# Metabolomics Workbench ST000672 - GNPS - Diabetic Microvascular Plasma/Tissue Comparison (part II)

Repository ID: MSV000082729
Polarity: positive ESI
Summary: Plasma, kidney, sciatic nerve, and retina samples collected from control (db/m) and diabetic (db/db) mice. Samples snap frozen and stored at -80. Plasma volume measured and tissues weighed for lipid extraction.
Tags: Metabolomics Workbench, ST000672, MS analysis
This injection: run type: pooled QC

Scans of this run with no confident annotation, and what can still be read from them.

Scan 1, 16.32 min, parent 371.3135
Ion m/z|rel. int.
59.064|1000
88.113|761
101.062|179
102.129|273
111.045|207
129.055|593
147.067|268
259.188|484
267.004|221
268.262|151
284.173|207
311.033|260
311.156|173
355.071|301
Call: Low-mass fragments fit 111.045 C6H7O2+, 102.129 C6H16N+, 88.113 C5H14N+. Formula: undetermined. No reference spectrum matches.

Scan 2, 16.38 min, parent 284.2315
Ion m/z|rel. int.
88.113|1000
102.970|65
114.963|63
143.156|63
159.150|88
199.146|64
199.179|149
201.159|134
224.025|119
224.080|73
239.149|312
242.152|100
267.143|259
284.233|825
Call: Low-mass fragments fit 159.150 C8H19N2O+. Formula: undetermined. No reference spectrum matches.

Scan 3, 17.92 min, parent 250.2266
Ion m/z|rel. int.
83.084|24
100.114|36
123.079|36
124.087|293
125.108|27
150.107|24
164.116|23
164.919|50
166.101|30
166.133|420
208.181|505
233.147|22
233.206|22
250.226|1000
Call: Losses from the precursor: C3H6 to 208.181. Low-mass fragments fit 124.087 C6H10N3+. Formula: undetermined. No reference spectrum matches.

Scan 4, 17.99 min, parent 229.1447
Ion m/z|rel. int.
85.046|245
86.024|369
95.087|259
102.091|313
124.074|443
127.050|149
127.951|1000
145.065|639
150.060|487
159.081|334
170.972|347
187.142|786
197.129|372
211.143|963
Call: Low-mass fragments fit 95.087 C7H11+. Formula: undetermined. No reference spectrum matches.

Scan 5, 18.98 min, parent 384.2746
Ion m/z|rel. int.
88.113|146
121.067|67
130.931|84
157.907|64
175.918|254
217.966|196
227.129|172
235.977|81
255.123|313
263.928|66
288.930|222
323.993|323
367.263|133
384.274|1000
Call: Low-mass fragments fit 88.113 C5H14N+. Formula: undetermined. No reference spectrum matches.
